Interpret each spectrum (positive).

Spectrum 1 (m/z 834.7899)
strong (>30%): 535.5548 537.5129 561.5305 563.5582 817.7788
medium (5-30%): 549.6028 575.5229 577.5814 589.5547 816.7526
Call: Best ion formula, uncertain: C53H104NO5+. RT = 71.4 min

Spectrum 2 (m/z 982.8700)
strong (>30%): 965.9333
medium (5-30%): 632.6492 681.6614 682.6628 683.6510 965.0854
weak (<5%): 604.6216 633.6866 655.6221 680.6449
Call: Best ion formula, uncertain: C63H114NO6+. What was isolated is the M+2 isotope of that ion. RT = 71.5 min

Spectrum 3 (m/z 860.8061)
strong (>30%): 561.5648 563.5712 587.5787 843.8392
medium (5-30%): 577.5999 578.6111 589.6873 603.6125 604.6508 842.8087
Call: Best ion formula, uncertain: C55H106NO5+. RT = 71.5 min

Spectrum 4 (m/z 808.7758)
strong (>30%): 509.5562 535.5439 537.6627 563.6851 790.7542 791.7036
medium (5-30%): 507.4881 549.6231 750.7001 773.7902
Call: Best ion formula, uncertain: C51H102NO5+. RT = 71.5 min

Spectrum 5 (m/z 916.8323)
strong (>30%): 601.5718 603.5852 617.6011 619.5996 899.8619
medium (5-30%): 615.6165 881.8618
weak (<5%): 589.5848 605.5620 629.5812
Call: Best ion formula, uncertain: C58H110NO6+. RT = 71.6 min

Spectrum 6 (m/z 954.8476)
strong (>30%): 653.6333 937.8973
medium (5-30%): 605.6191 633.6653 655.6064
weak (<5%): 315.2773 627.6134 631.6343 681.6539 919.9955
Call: Best ion formula, uncertain: C61H112NO6+. A better scan would help confirm this. Some main peaks are unassigned, so the spectrum may be mixed. RT = 71.6 min

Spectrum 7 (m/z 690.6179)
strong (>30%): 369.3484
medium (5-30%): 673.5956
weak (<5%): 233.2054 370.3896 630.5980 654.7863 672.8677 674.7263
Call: Best ion formula, uncertain: C47H80NO2+. RT = 71.6 min

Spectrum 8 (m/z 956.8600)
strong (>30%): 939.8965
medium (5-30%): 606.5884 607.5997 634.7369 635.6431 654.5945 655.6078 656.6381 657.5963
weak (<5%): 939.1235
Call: Best ion formula, uncertain: C61H112NO6+. What was isolated is the M+2 isotope of that ion. RT = 71.6 min

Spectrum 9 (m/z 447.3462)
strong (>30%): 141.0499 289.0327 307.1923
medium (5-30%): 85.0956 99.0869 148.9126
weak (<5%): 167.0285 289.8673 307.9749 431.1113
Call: Best ion formula, uncertain: C28H47O4+. A better scan would help confirm this. Some main peaks are unassigned, so the spectrum may be mixed. RT = 71.6 min

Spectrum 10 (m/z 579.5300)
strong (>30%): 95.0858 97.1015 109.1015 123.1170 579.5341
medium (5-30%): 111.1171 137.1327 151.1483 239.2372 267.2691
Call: Small ions: 151.1483 C11H19+, 137.1327 C10H17+, 123.1170 C9H15+, 111.1171 C8H15+, 109.1015 C8H13+, 97.1015 C7H13+, 95.0858 C7H11+. RT = 71.7 min

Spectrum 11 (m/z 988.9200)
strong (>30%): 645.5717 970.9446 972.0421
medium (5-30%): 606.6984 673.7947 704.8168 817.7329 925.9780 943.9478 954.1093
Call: Best ion formula, uncertain: C63H120NO6+. What was isolated is the M+2 isotope of that ion. RT = 71.7 min

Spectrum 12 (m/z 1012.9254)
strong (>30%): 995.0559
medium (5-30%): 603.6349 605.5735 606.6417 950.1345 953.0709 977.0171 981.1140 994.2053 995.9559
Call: Best ion formula, uncertain: C65H122NO6+. RT = 71.8 min

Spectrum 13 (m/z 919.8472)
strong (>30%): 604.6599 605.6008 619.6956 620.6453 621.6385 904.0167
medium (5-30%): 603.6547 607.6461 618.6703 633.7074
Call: Best ion formula, uncertain: C58H112NO6+. What was isolated is the M+1 isotope of that ion. RT = 71.9 min

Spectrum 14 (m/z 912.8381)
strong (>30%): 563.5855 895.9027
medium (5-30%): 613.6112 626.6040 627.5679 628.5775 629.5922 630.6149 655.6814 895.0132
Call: Best ion formula, uncertain: C59H110NO5+. A better scan would help confirm this. RT = 72.0 min

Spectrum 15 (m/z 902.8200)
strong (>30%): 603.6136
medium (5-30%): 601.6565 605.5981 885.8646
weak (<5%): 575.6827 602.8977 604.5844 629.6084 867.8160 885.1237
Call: Best ion formula, uncertain: C57H108NO6+. RT = 72.0 min

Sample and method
Organism: Mus musculus
MS platform: LTQ Orbitrap Velos
Material: lung
Method: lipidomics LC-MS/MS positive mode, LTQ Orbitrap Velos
Time: 1 days
Data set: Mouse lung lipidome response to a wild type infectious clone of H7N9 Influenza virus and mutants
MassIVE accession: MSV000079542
